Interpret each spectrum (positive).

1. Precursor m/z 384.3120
91.048|0.12, 93.066|0.06, 103.053|0.16 = C8H7+, 105.072|0.10, 118.079|0.05, 121.063|0.30 = C8H9O+, 165.091|0.12 = C10H13O2+, 291.232|1.00 = C19H31O2+ (C3H11NO2 lost), 292.243|0.19, 365.331|0.07
ID: C22H42NO4+; most likely C22H38O4 as [M+NH4]+. No structure assigned. Observed at 27.4 min.
Ranked candidates for C22H38O4 [M+NH4]+: 1-[2-[2-(2-methoxyethoxy)ethoxy]ethoxy]-4-nonylbenzene, CCCCCCCCCc1ccc(OCCOCCOCCOC)cc1 0.46 | not listed 0.54

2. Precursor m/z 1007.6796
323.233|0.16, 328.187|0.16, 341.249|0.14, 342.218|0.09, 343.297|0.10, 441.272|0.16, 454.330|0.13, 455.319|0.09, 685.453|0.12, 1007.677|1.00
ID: Tentatively CCC(C)C1NC(=O)C(CC(C)C)NC(=O)C(CC(=O)O)NC(=O)C(C(C)C)NC(=O)C(CC(C)C)NC(=O)C(CC(C)C)NC(=O)C(CCC(N)=O)NC(=O)CC(CCCCCCCC(C)C)OC1=O or a related isomer (C51H90N8O12, [M+H]+). Likely class: Peptidomimetics. Observed at 28.4 min.

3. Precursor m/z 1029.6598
713.487|0.01, 717.385|0.01, 785.482|0.03, 786.493|0.01, 803.485|0.01, 916.573|0.04, 917.562|0.01, 1015.630|0.02 = C50H88N8NaO12+ (CH2 lost), 1016.656|0.01, 1029.657|1.00 = C51H90N8NaO12+ (precursor)
ID: Tentatively CCC(C)C1NC(=O)C(CC(C)C)NC(=O)C(CC(=O)O)NC(=O)C(C(C)C)NC(=O)C(CC(C)C)NC(=O)C(CC(C)C)NC(=O)C(CCC(N)=O)NC(=O)CC(CCCCCCCC(C)C)OC1=O or a related isomer (C51H90N8O12, [M+Na]+). Likely class: Peptidomimetics. This ion alone may not settle the call. Observed at 28.4 min.

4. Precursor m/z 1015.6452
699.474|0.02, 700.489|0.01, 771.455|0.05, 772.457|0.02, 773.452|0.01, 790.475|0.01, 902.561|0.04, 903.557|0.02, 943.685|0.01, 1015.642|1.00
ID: Best ion formula, uncertain: C50H88N8NaO12+. Observed at 28.5 min.
Ranked candidates for C50H88N8O12 [M+Na]+: [Val7]lichenysin G13, CCC(C)CCCCCCC1CC(=O)NC(CCC(N)=O)C(=O)NC(CC(C)C)C(=O)NC(CC(C)C)C(=O)NC(C(C)C)C(=O)NC(CC(=O)O)C(=O)NC(CC(C)C)C(=O)NC(C(C)C)C(=O)O1 0.14 | CC(C)CCCCCCCC1CC(=O)NC(CCC(N)=O)C(=O)NC(CC(C)C)C(=O)NC(CC(C)C)C(=O)NC(C(C)C)C(=O)NC(CC(=O)O)C(=O)NC(CC(C)C)C(=O)NC(C(C)C)C(=O)O1 0.03 | not listed 0.83

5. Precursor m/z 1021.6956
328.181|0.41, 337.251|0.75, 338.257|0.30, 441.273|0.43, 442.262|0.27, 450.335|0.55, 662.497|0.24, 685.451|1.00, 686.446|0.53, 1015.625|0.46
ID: Best ion formula, uncertain: C52H93N8O12+. Observed at 28.7 min.
Ranked candidates for C52H92N8O12 [M+H]+: Lichenysin G14, CCC(C)C1NC(=O)C(CC(C)C)NC(=O)C(CC(=O)O)NC(=O)C(C(C)C)NC(=O)C(CC(C)C)NC(=O)C(CC(C)C)NC(=O)C(CCC(N)=O)NC(=O)CC(CCCCCCCCC(C)C)OC1=O 0.14 | CCCCCCCCCCCC1CC(=O)NC(CCC(N)=O)C(=O)NC(CC(C)C)C(=O)NC(CC(C)C)C(=O)NC(C(C)C)C(=O)NC(CC(=O)O)C(=O)NC(CC(C)C)C(=O)NC(C(C)CC)C(=O)O1 0.03 | not listed 0.83

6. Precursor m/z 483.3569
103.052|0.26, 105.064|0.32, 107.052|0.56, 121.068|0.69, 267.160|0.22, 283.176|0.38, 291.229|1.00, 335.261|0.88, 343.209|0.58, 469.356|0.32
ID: Fragments with one fitting formula: 105.064 C3H9N2O2+. No confident formula. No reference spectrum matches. Observed at 29.1 min.

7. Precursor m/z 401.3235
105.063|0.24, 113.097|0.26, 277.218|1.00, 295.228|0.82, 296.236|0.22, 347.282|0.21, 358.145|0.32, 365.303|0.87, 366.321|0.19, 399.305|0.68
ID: Neutral losses: 2 H2O to 365.303. Fragments with one fitting formula: 113.097 C7H13O+. No confident formula. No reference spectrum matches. Observed at 29.4 min.

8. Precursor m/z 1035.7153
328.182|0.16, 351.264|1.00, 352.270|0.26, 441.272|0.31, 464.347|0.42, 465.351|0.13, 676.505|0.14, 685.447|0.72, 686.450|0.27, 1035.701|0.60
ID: No confident formula. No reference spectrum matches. Observed at 29.5 min.

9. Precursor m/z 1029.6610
713.493|0.01, 785.481|0.03, 786.483|0.02, 803.480|0.01, 916.583|0.02, 917.567|0.01, 918.574|0.01, 957.665|0.01, 1012.627|0.01 = C51H87N7NaO12+ (NH3 lost), 1029.660|1.00 = C51H90N8NaO12+ (precursor)
ID: Tentatively CCC(C)C1NC(=O)C(CC(C)C)NC(=O)C(CC(=O)O)NC(=O)C(C(C)C)NC(=O)C(CC(C)C)NC(=O)C(CC(C)C)NC(=O)C(CCC(N)=O)NC(=O)CC(CCCCCCCC(C)C)OC1=O or a related isomer (C51H90N8O12, [M+Na]+). This ion alone may not settle the call. Observed at 29.6 min.

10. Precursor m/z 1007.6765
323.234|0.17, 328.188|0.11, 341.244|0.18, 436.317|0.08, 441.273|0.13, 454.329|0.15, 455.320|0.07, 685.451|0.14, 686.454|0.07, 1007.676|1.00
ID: Tentatively CCC(C)C1NC(=O)C(CC(C)C)NC(=O)C(CC(=O)O)NC(=O)C(C(C)C)NC(=O)C(CC(C)C)NC(=O)C(CC(C)C)NC(=O)C(CCC(N)=O)NC(=O)CC(CCCCCCCC(C)C)OC1=O or a related isomer (C51H90N8O12, [M+H]+). Likely class: Peptidomimetics. Observed at 29.7 min.

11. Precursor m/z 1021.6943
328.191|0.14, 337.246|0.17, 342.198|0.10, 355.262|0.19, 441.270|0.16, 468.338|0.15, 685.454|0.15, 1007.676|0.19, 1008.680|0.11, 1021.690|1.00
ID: No confident formula. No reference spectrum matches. Observed at 29.9 min.

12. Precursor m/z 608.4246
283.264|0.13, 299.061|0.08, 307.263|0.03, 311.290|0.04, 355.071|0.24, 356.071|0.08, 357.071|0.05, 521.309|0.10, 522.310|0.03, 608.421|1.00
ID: Reads as siloxane background ion. Observed at 30.3 min.

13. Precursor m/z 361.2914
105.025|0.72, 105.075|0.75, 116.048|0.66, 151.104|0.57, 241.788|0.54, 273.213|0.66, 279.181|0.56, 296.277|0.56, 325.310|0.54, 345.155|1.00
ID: Neutral losses: HCl to 325.310. No confident formula. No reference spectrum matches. Observed at 30.4 min.

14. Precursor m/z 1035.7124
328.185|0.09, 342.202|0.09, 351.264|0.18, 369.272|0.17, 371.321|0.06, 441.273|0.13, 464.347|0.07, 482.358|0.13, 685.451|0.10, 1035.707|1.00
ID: Tentatively Lichenysin G15, CCC(C)C1NC(=O)C(CC(C)C)NC(=O)C(CC(=O)O)NC(=O)C(C(C)C)NC(=O)C(CC(C)C)NC(=O)C(CC(C)C)NC(=O)C(CCC(N)=O)NC(=O)CC(CCCCCCCCCC(C)C)OC1=O or a related isomer (C53H94N8O12, [M+H]+). Observed at 30.7 min.

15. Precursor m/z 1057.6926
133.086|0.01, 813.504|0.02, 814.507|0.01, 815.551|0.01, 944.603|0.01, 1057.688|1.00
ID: Tentatively Lichenysin G15, CCC(C)C1NC(=O)C(CC(C)C)NC(=O)C(CC(=O)O)NC(=O)C(C(C)C)NC(=O)C(CC(C)C)NC(=O)C(CC(C)C)NC(=O)C(CCC(N)=O)NC(=O)CC(CCCCCCCCCC(C)C)OC1=O or a related isomer (C53H94N8O12, [M+Na]+). This ion alone may not settle the call. Observed at 30.7 min.

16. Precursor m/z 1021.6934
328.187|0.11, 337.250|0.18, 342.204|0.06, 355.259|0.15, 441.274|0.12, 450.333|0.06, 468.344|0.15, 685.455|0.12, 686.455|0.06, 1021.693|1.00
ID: Tentatively CCCCCCCCCCCC1CC(=O)NC(CCC(N)=O)C(=O)NC(CC(C)C)C(=O)NC(CC(C)C)C(=O)NC(C(C)C)C(=O)NC(CC(=O)O)C(=O)NC(CC(C)C)C(=O)NC(C(C)CC)C(=O)O1 or a related isomer (C52H92N8O12, [M+H]+). Likely class: Peptidomimetics. Observed at 30.8 min.

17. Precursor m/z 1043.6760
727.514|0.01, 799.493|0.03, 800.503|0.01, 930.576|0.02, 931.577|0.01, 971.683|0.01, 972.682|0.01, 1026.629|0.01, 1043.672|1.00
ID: Tentatively CCCCCCCCCCCC1CC(=O)NC(CCC(N)=O)C(=O)NC(CC(C)C)C(=O)NC(CC(C)C)C(=O)NC(C(C)C)C(=O)NC(CC(=O)O)C(=O)NC(CC(C)C)C(=O)NC(C(C)CC)C(=O)O1 or a related isomer (C52H92N8O12, [M+Na]+). Likely class: Peptidomimetics. This ion alone may not settle the call. Observed at 30.8 min.

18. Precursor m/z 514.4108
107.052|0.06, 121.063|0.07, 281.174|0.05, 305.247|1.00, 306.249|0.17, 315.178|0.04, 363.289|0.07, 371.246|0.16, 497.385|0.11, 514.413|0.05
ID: Neutral losses: NH3 to 497.385. No confident formula. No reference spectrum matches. Observed at 30.9 min.

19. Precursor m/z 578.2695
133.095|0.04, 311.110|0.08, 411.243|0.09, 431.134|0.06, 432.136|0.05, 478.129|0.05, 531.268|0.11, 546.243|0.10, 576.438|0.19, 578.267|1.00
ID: Neutral losses: CH4O to 546.243. No confident formula. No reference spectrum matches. Observed at 31.5 min.

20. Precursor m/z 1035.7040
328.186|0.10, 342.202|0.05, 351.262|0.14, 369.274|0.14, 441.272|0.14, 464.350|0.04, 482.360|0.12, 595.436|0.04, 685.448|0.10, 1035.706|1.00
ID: Tentatively Lichenysin G15, CCC(C)C1NC(=O)C(CC(C)C)NC(=O)C(CC(=O)O)NC(=O)C(C(C)C)NC(=O)C(CC(C)C)NC(=O)C(CC(C)C)NC(=O)C(CCC(N)=O)NC(=O)CC(CCCCCCCCCC(C)C)OC1=O or a related isomer (C53H94N8O12, [M+H]+). Likely class: Peptidomimetics. Observed at 32.0 min.

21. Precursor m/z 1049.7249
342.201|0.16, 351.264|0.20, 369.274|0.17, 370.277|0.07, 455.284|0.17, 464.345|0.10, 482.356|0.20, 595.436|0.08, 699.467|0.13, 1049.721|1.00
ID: C54H97N8O12+; most likely C54H96N8O12 as [M+H]+. No structure assigned. Likely class: Peptidomimetics. Observed at 32.4 min.
Ranked candidates for C54H96N8O12 [M+H]+: [Ile2,4]lichenysin G15, CCC(C)C1NC(=O)C(CC(C)C)NC(=O)C(C(C)CC)NC(=O)C(CCC(N)=O)NC(=O)CC(CCCCCCCCCC(C)C)OC(=O)C(C(C)CC)NC(=O)C(CC(C)C)NC(=O)C(CC(=O)O)NC1=O 0.16 | [Ile4]lichenysin G15, CCC(C)C1NC(=O)C(CC(C)C)NC(=O)C(CC(C)C)NC(=O)C(CCC(N)=O)NC(=O)CC(CCCCCCCCCC(C)C)OC(=O)C(C(C)CC)NC(=O)C(CC(C)C)NC(=O)C(CC(=O)O)NC1=O 0.15 | Lichenysin-G8a, CCC(C)CCCCCCCCC1CC(=O)NC(CCC(N)=O)C(=O)NC(CC(C)C)C(=O)NC(CC(C)C)C(=O)NC(C(C)CC)C(=O)NC(CC(=O)O)C(=O)NC(CC(C)C)C(=O)NC(C(C)CC)C(=O)O1 0.11 | Lichenysin-G9a, CCC(C)CCCCCCCCC1CC(=O)NC(CCC(N)=O)C(=O)NC(C(C)CC)C(=O)NC(CC(C)C)C(=O)NC(C(C)CC)C(=O)NC(CC(=O)O)C(=O)NC(CC(C)C)C(=O)NC(C(C)CC)C(=O)O1 0.10 | CCCCCCCCCCCCCC1CC(=O)NC(CCC(N)=O)C(=O)NC(CC(C)C)C(=O)NC(CC(C)C)C(=O)NC(C(C)C)C(=O)NC(CC(=O)O)C(=O)NC(CC(C)C)C(=O)NC(C(C)CC)C(=O)O1 0.03 | not listed 0.45

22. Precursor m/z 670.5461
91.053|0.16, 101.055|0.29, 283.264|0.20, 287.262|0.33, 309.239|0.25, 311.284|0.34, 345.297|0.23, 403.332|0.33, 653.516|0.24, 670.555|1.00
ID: Neutral losses: NH3 to 653.516. Formula candidates: C42H72NO5+, score 0.16. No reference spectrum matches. Observed at 32.5 min.

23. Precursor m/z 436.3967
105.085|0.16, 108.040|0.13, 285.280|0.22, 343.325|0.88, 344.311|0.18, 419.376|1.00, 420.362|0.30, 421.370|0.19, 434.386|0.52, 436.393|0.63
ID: No confident formula. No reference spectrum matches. Observed at 32.9 min.

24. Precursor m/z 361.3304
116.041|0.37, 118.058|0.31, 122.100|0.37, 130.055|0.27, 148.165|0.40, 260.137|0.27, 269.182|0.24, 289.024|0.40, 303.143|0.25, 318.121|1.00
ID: Ion formula C21H45O4+; adduct and structure open. This ion alone may not settle the call. Much of the strong signal is not assigned to this ion. Observed at 33.0 min.

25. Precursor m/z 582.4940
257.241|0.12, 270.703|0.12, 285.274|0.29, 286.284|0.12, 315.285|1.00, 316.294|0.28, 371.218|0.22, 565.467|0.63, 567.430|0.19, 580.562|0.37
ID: Neutral losses: NH3 to 565.467. No confident formula. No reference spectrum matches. Observed at 33.1 min.

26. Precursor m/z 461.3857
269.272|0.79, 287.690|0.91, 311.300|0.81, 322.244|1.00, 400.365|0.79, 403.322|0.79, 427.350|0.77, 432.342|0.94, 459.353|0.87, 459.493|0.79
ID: Best ion formula, uncertain: C26H53O6+. This ion alone may not settle the call. Much of the strong signal is not assigned to this ion. Observed at 33.6 min.

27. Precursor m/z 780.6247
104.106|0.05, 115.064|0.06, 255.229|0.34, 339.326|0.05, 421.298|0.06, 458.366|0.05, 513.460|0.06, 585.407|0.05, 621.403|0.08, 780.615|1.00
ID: Fragments with one fitting formula: 104.106 C5H14NO+. Possible markers: 104.106 (choline). No confident formula. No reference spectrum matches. Observed at 33.8 min.

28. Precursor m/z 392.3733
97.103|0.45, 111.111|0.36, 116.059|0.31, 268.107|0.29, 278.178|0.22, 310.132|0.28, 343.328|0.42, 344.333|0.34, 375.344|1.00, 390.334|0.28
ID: Neutral losses: NH3 to 375.344. Fragments with one fitting formula: 97.103 C7H13+. No confident formula. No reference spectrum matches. Observed at 34.1 min.

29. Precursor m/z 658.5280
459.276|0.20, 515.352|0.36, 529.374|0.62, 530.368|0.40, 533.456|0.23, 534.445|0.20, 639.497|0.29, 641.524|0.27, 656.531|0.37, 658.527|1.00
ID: No confident formula. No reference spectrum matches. Observed at 34.2 min.

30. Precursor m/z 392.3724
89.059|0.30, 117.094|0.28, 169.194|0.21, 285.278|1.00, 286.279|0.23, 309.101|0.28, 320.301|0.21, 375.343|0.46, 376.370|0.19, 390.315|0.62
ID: Neutral losses: NH3 to 375.343. Fragments with one fitting formula: 169.194 C12H25+, 89.059 C4H9O2+. Possible markers: 89.059 (polyethylene glycol unit). No confident formula. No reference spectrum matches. Observed at 34.6 min.

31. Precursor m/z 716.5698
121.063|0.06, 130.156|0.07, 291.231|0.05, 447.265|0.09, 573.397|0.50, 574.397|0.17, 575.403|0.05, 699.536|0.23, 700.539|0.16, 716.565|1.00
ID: Neutral losses: NH3 to 699.536. Formula candidates: C40H78NO9+, score 0.37. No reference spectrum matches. Observed at 34.8 min.

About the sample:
Sample origin: Bacillus
MS platform: micrOTOF-Q II
Preparation in this study: Cultures in A1 liquid medium extracted with ethyl acetate; reverse phase C18 LC-MS on micrOTOF-Q II, electrospray positive mode.
This injection: extract: ethyl acetate; material: bacterial culture extract; method: C18 reverse phase, ESI positive, micrOTOF-Q II; insecticidal activity class: C; medium: A1 liquid medium; setting: marine, Antarctica
Project: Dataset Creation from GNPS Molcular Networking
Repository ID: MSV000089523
